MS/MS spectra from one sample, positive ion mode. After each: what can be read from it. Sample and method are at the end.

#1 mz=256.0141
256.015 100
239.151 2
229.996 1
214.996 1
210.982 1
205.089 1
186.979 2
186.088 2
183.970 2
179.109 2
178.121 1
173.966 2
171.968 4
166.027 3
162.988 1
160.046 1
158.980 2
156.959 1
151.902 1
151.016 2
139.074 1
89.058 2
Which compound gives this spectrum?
The ion is C9H8Cl2N5+. This scan alone may not settle the call. It comes off at 170 s.

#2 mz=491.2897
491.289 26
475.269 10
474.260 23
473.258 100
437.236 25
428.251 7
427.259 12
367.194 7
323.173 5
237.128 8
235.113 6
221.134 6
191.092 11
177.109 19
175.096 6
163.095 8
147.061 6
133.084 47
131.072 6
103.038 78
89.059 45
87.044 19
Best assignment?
Tentative composition C28H44O5P+. This spectrum alone may not be enough to confirm it. It comes off at 171 s.

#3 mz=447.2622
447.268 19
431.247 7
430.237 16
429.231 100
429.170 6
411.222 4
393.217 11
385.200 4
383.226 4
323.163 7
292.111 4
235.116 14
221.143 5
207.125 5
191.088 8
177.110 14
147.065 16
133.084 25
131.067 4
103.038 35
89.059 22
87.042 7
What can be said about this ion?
Low-mass fragments fit 103.038 C4H7O3+, 89.059 C4H9O2+. It comes off at 164 s.

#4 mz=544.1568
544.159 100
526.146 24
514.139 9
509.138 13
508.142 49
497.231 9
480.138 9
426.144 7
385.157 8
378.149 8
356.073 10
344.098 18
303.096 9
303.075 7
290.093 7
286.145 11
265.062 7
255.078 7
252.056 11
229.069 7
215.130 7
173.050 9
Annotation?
Losses from the precursor: H2O to 526.146, CH2O2 + H2O to 480.138. It comes off at 173 s.

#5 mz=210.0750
210.075 100 C10H12NO4+ (precursor)
199.801 2
193.065 2
193.015 1
192.064 61 C10H10NO3+ loss of H2O
192.011 3
166.083 4
164.060 1
163.120 1
154.051 4
153.102 2
151.044 2
137.042 5
136.038 44 C7H6NO2+ loss of C3H6O2
133.099 1
127.078 1
110.060 3 C6H8NO+
108.046 5
98.059 2
Annotation?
[M+H]+ of C10H11NO4, probably 2-hydroxy-5-(propanoylamino)benzoic acid, CCC(=O)Nc1ccc(O)c(C(=O)O)c1. Likely class: Benzene and substituted derivatives. This scan alone may not settle the call. It comes off at 159 s.
Ranked candidates for C10H11NO4 [M+H]+: 2-hydroxy-5-(propanoylamino)benzoic acid, CCC(=O)Nc1ccc(O)c(C(=O)O)c1, p=0.74; other, p=0.26

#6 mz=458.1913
458.190 62 C23H28N3O7+ (precursor)
322.111 7
321.106 37 C15H17N2O6+
319.093 5 C20H15O4+
318.113 12
317.113 100 C16H17N2O5+
305.086 3
304.080 24 C15H14NO6+
303.095 5 C15H15N2O5+
300.105 11
299.103 45 C16H15N2O4+
286.071 8 C15H12NO5+
281.091 11 C16H13N2O3+
253.100 4
226.049 6 C13H8NO3+
211.088 4
177.112 11 C8H17O4+
168.065 7 C8H10NO3+
138.091 38 C8H12NO+
133.084 25 C6H13O3+
89.058 29
87.042 3
Best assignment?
Tentative composition C23H28N3O7+. This scan alone may not settle the call. It comes off at 172 s.

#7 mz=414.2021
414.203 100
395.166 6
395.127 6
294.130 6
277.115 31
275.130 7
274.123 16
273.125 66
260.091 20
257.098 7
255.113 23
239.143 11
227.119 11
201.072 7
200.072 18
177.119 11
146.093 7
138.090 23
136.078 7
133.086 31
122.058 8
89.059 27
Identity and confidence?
Low-mass fragments fit 133.086 C6H13O3+, 89.059 C4H9O2+. It comes off at 166 s.

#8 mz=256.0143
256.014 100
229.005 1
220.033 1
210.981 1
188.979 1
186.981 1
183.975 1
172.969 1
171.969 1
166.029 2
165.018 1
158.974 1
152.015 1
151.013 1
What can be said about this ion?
The ion is C9H8Cl2N5+. This scan alone may not settle the call. It comes off at 172 s.

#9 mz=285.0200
285.019 66 C10H10ClN4O2S+ (precursor)
283.155 6
275.277 4
269.051 3
266.074 3
253.138 3
251.164 3
244.168 3
231.067 3
213.063 3
207.131 2
194.098 4
166.051 3
157.017 5
156.011 100 C6H6NO2S+ from *S(=O)(=O)c1ccc(N)cc1
154.051 3
137.921 4
137.069 4 C7H9N2O+
130.017 11
120.051 3
108.043 12 C4H4N4+•
92.049 15 C6H6N+ from *c1ccc(N)cc1
Identity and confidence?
[M+H]+ of C10H9ClN4O2S, probably Sulfachloropyridazine, Nc1ccc(S(=O)(=O)Nc2ccc(Cl)nn2)cc1. Likely class: Benzene and substituted derivatives. It comes off at 173 s.
Ranked candidates for C10H9ClN4O2S [M+H]+: Sulfachloropyridazine, Nc1ccc(S(=O)(=O)Nc2ccc(Cl)nn2)cc1, p=0.73; Sulfaclozine, Nc1ccc(S(=O)(=O)Nc2cncc(Cl)n2)cc1, p=0.09; other, p=0.18

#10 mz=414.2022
414.203 71 C22H28N3O5+ (precursor)
293.141 5
278.121 18
277.120 20
274.126 6
273.123 100 C15H17N2O3+
273.090 6 C19H13O2+
273.052 4
260.092 16
255.110 24 C15H15N2O2+
227.119 8
213.106 5
212.087 10
200.066 11 C7H10N3O4+
197.072 10
168.074 6
140.070 5 C7H10NO2+
139.094 13
138.090 31 C8H12NO+
133.083 4
124.076 5
96.080 4 C6H10N+
Best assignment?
Tentative composition C22H28N3O5+. It comes off at 169 s.
Ranked candidates for C22H27N3O5 [M+H]+: COc1cc2c(=O)c(C(=O)O)cn(C3CC3)c2c(OC)c1N1CC2CCCNC2C1, p=0.14; O=C(COC(=O)c1ccc2c(=O)n3c(nc2c1)CCCCCC3)NCC1CCCO1, p=0.05; other, p=0.81

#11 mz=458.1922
458.192 100 C23H28N3O7+ (precursor)
322.106 6 C19H16NO4+
321.108 41 C15H17N2O6+
318.115 17
317.113 85 C16H17N2O5+
304.083 18
303.094 4 C15H15N2O5+
300.106 6
299.101 44 C16H15N2O4+
286.069 11 C15H12NO5+
281.090 6 C16H13N2O3+
253.097 3
237.101 3
226.053 4
225.097 3
168.063 4
139.094 5
138.090 35 C8H12NO+
133.085 9 C6H13O3+
124.075 8 C7H10NO+
123.066 3
89.060 7 C4H9O2+
Annotation?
Tentative composition C23H28N3O7+. It comes off at 172 s.

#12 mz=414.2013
414.201 47 C22H28N3O5+ (precursor)
412.247 13
395.166 10
394.148 8
327.214 8
309.179 7 C16H25N2O4+
301.140 7
277.115 45 C14H17N2O4+
275.127 8
274.122 18 C19H16NO+
274.090 7
273.123 100 C15H17N2O3+
260.110 10
260.088 16
256.096 7 C15H14NO3+
255.107 21 C12H17NO5+•
227.116 12 C14H15N2O+
217.106 7 C10H17O5+
213.102 20 C13H13N2O+
152.106 7 C9H14NO+
138.092 18
79.053 7 C6H7+
What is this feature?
Tentative composition C22H28N3O5+. It comes off at 172 s.
Ranked candidates for C22H27N3O5 [M+H]+: COc1cc2c(=O)c(C(=O)O)cn(C3CC3)c2c(OC)c1N1CC2CCCNC2C1, p=0.20; other, p=0.80

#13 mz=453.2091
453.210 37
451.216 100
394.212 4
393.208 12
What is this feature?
Tentative composition C24H31F2O6+. This scan alone may not settle the call. Some main peaks are unassigned, so the spectrum may be mixed. It comes off at 164 s.

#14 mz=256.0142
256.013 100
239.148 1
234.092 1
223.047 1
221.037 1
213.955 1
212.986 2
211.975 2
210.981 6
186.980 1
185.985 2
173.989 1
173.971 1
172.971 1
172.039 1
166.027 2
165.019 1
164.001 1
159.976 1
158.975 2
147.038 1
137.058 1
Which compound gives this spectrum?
The ion is C9H8Cl2N5+. It comes off at 171 s.

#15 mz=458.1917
458.189 38 C23H28N3O7+ (precursor)
415.249 11
371.222 5
327.201 6
322.111 5
321.106 18 C15H17N2O6+
318.115 7
317.111 44 C16H17N2O5+
304.080 6 C15H14NO6+
299.102 17 C16H15N2O4+
286.070 10 C15H12NO5+
283.173 5
281.099 6
265.161 9
221.137 19 C10H21O5+
178.113 8
177.111 65 C8H17O4+
138.090 17 C8H12NO+
134.087 7
133.085 100 C6H13O3+
124.078 6
89.059 86 C4H9O2+
What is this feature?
Tentative composition C23H28N3O7+. This scan alone may not settle the call. It comes off at 171 s.

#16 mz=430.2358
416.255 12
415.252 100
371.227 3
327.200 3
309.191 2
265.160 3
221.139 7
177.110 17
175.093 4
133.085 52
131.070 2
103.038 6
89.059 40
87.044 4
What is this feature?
Low-mass fragments fit 103.038 C4H7O3+, 89.059 C4H9O2+. It comes off at 165 s.

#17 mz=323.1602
321.169 4
305.037 4
304.077 5
288.131 4
272.053 15
263.113 4
244.064 4
232.124 4
229.031 4
183.083 18
183.058 4
182.081 97 C9H12NO3+
179.062 4
177.096 4
170.057 5
164.069 100 C9H10NO2+
156.046 4
150.088 5
136.074 22
133.090 4
124.077 20
120.074 4
What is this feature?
Tentative composition C16H23N2O5+. This scan alone may not settle the call. It comes off at 175 s.

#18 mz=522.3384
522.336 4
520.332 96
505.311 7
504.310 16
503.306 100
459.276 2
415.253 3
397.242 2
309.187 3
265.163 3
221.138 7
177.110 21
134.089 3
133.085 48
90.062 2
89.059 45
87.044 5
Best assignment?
Low-mass fragments fit 89.059 C4H9O2+, 87.044 C4H7O2+. It comes off at 175 s.

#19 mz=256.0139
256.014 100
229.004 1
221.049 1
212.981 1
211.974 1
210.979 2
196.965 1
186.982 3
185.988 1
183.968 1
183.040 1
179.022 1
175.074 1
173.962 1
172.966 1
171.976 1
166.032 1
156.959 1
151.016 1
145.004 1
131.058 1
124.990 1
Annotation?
The ion is C9H8Cl2N5+. This scan alone may not settle the call. It comes off at 173 s.

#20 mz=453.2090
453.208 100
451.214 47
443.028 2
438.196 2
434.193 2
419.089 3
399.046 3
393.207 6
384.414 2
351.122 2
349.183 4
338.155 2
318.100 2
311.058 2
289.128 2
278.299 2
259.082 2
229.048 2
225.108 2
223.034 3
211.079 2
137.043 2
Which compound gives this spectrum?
Tentative composition C24H31F2O6+. This scan alone may not settle the call. It comes off at 163 s.

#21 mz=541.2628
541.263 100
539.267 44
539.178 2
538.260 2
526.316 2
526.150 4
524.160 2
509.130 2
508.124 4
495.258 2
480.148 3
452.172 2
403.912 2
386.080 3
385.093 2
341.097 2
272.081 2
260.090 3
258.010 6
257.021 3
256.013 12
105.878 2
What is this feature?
Tentative composition C22H46KO12+. This scan alone may not settle the call. It comes off at 174 s.

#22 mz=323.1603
307.134 5
305.077 9
304.917 8
304.083 11
300.058 6
290.059 5
272.055 17
269.095 5
258.070 6
242.131 7
224.102 6
200.068 6
183.082 16
182.080 93 C9H12NO3+
165.079 7
164.070 100 C9H10NO2+
138.090 6 C8H12NO+
137.071 5
136.077 17
124.074 28 C7H10NO+
117.059 5
100.988 6
What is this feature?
Tentative composition C16H23N2O5+. This scan alone may not settle the call. It comes off at 173 s.

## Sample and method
Source: Homo sapiens
Acquired on: maXis
Preparation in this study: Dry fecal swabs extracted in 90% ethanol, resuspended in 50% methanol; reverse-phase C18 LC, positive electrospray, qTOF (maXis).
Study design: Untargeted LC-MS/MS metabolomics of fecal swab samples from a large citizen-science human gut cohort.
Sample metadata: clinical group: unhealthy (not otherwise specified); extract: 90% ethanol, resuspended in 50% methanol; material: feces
Title: AmericanGut3K dataset
Accession: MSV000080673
